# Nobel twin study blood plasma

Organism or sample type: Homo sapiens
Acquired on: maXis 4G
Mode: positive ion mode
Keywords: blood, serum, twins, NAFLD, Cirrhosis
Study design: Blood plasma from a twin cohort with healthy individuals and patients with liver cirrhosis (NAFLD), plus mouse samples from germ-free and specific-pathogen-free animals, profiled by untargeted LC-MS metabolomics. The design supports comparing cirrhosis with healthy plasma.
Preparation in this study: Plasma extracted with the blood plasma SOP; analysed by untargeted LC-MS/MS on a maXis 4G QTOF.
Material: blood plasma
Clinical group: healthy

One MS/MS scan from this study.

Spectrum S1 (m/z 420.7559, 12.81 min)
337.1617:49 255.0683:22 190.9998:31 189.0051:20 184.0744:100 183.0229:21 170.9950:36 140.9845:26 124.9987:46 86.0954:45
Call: Unassigned.
